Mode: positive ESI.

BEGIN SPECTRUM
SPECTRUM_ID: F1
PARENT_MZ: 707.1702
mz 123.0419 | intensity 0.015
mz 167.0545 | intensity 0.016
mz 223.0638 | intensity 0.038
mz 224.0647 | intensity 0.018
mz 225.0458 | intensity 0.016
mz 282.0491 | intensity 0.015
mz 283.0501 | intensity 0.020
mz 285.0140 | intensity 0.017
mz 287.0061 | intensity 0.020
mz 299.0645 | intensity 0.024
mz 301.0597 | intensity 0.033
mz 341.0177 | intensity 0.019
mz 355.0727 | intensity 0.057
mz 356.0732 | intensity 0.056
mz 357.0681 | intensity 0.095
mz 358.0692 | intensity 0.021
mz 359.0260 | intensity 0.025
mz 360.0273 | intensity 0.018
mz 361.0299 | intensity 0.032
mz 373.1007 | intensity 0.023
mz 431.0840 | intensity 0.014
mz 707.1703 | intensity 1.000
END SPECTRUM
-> Likely siloxane background ion. This scan alone may not settle the call. (p = 0.93). RT 10.1 min.

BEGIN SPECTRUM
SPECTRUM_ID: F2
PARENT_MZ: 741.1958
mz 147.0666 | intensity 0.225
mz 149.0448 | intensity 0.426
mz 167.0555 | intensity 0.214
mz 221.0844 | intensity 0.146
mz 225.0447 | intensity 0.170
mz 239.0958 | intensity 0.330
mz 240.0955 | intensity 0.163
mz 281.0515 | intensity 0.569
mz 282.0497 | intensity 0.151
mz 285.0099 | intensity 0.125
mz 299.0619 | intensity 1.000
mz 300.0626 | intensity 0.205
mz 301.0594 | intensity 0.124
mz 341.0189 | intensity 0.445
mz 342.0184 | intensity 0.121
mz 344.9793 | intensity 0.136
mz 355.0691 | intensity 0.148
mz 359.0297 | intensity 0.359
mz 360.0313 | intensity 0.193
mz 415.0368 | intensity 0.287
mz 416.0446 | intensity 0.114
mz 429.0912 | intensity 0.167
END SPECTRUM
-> Fragments with one fitting formula: 149.0448 C5H9O5+, 147.0666 C7H7N4+. RT 10.6 min.

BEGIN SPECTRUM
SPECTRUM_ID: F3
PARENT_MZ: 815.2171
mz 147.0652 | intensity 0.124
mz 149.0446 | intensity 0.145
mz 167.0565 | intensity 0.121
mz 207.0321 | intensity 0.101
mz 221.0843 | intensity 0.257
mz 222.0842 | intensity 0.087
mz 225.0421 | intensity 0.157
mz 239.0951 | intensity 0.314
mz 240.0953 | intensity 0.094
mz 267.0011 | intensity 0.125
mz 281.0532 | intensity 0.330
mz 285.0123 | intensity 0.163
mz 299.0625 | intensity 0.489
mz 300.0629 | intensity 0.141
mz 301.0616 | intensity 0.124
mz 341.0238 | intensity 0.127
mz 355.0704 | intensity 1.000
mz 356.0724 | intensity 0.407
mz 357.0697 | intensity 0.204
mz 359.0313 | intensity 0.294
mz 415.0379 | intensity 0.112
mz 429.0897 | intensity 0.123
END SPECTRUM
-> Fragments with one fitting formula: 167.0565 C6H7N4O2+, 149.0446 C5H9O5+, 147.0652 C6H11O4+. RT 11.0 min.

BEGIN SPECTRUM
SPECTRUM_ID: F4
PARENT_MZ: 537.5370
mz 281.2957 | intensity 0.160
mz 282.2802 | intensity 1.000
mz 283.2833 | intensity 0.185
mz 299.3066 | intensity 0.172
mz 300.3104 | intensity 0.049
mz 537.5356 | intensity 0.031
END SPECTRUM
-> [M+H]+ of C34H68N2O2; a weak lead is N-[2-(hexadecanoylamino)ethyl]hexadecanamide, CCCCCCCCCCCCCCCC(=O)NCCNC(=O)CCCCCCCCCCCCCCC or something close to it. Class: Fatty Acyls. (p = 0.68). RT 11.9 min.
Annotated peaks: 537.5356 = C34H69N2O2+ precursor; 299.3066 = C18H39N2O+; 282.2802 = C18H36NO+; 281.2957 = C18H37N2+
Chance of each structure for C34H68N2O2 [M+H]+: N-[2-(hexadecanoylamino)ethyl]hexadecanamide, CCCCCCCCCCCCCCCC(=O)NCCNC(=O)CCCCCCCCCCCCCCC 68%; none of these 32%

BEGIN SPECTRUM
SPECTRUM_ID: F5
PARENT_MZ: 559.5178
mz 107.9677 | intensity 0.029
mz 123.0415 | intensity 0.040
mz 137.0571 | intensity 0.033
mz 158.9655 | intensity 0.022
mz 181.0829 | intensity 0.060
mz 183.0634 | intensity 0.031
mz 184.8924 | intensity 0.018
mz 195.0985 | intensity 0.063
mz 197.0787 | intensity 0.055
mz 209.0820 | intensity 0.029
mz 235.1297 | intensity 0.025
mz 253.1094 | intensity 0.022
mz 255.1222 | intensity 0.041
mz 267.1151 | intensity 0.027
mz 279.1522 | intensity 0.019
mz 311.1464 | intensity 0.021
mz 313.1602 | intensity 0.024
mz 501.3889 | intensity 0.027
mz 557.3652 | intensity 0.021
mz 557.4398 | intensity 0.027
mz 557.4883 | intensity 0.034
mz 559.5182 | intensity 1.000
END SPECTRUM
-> Composition C34H68N2NaO2+; not identified further. Another ion of the same compound would help confirm this. RT 12.4 min.

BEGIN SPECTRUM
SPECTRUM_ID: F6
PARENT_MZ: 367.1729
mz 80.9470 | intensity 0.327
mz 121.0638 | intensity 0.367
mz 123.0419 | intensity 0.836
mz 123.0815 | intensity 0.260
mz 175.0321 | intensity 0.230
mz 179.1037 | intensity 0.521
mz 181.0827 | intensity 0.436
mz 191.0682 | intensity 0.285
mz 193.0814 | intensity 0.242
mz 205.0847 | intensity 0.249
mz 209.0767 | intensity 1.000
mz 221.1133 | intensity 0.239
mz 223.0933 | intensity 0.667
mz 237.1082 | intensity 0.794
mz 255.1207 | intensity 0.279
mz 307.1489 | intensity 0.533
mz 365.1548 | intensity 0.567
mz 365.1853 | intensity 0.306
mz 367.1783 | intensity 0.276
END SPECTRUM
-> Ion formula probably C17H28NaO7+. This scan alone may not settle the call. RT 12.7 min.

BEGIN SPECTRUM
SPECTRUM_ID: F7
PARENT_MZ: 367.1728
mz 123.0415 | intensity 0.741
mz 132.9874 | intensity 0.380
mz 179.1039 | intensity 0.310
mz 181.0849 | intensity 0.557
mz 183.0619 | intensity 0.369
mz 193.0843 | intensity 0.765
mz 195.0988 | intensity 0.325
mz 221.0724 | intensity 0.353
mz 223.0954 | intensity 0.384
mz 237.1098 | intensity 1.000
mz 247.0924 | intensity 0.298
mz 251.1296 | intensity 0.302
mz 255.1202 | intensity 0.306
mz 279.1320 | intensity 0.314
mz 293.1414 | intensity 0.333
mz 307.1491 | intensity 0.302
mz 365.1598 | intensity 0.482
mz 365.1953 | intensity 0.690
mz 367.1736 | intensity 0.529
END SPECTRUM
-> Ion formula probably C17H28NaO7+. This scan alone may not settle the call. RT 12.8 min.

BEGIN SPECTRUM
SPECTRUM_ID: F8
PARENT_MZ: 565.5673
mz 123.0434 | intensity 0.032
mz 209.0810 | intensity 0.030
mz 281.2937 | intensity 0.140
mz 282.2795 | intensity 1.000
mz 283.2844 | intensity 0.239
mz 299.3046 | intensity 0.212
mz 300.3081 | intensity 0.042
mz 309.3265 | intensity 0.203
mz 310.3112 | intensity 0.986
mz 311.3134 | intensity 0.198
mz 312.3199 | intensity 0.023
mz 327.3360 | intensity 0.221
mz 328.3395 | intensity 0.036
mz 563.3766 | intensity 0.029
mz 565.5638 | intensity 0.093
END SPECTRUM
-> [M+H]+ of C36H72N2O2; probably N-[2-(hexadecanoylamino)ethyl]octadecanamide, CCCCCCCCCCCCCCCCCC(=O)NCCNC(=O)CCCCCCCCCCCCCCC or a near isomer. Class: Fatty Acyls. (p = 0.73). RT 13.0 min.
Annotated peaks: 565.5638 = C36H73N2O2+ precursor; 310.3112 = C20H40NO+; 309.3265 = C20H41N2+; 282.2795 = C18H36NO+
Chance of each structure for C36H72N2O2 [M+H]+: N-[2-(hexadecanoylamino)ethyl]octadecanamide, CCCCCCCCCCCCCCCCCC(=O)NCCNC(=O)CCCCCCCCCCCCCCC 73%; none of these 27%

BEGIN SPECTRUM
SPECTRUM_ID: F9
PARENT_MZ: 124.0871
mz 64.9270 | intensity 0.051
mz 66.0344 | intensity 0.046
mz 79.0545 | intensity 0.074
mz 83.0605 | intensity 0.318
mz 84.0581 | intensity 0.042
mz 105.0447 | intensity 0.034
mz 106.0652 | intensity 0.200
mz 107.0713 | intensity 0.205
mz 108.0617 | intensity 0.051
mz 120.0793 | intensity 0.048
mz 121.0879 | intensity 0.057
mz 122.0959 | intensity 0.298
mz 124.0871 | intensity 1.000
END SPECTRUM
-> Ion formula probably C6H10N3+. RT 13.2 min.

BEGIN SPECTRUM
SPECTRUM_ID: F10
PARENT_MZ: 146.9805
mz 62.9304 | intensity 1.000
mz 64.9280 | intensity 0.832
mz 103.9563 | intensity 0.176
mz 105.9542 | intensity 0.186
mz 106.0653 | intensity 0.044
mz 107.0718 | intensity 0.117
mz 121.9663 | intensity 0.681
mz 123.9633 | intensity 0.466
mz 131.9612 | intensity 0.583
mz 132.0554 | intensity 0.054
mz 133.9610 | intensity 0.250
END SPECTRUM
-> Likely inorganic or metal-containing ion. (p = 0.80). RT 13.2 min.

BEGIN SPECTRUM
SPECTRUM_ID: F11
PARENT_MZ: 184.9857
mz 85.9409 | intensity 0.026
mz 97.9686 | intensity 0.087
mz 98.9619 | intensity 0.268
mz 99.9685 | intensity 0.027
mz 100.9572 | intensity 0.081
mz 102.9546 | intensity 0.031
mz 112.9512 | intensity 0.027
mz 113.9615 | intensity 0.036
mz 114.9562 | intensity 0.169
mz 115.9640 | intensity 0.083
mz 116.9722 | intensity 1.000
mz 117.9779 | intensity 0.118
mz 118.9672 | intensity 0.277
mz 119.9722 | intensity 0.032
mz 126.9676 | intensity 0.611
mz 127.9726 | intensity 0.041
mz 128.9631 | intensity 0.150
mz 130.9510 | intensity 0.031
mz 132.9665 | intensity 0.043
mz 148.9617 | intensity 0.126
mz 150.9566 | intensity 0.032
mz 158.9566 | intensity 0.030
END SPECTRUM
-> Likely inorganic or metal-containing ion. (p = 0.80). RT 13.2 min.

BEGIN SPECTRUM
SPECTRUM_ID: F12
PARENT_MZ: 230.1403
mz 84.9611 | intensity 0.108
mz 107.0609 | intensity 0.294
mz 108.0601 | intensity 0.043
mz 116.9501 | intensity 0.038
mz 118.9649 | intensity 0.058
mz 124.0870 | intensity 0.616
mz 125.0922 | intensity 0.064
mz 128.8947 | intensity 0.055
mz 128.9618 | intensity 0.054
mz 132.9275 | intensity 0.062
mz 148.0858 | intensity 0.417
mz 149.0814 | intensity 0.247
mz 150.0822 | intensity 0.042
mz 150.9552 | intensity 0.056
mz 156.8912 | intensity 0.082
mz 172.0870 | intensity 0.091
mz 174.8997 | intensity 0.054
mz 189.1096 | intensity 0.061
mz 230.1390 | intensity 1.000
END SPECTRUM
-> Ion formula probably C12H16N5+. This scan alone may not settle the call. (p = 0.88). RT 13.3 min.
Annotated peaks: 230.1390 = C12H16N5+ precursor; 172.0870 = C10H10N3+; 149.0814 = C7H9N4+; 124.0870 = C6H10N3+; 107.0609 = C6H7N2+

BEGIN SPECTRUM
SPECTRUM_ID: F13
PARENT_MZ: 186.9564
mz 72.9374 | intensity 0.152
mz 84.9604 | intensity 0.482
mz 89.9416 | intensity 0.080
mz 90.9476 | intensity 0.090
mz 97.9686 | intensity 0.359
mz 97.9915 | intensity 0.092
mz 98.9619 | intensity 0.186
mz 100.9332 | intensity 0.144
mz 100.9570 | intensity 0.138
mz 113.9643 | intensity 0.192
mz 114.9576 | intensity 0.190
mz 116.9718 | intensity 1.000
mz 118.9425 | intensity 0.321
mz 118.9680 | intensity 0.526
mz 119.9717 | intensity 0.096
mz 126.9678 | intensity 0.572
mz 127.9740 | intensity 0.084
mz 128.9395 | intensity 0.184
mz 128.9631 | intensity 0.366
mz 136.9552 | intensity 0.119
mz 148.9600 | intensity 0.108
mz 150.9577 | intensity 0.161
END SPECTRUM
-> Likely inorganic or metal-containing ion. (p = 0.80). RT 13.5 min.

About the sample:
Sample origin: Homo sapiens
Instrument: maXis
Preparation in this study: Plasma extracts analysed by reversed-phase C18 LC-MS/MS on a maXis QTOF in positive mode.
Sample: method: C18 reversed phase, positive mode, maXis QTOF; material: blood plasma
Study: ONR - Human-Plasma - QTOF
Tags: human, plasma
Repository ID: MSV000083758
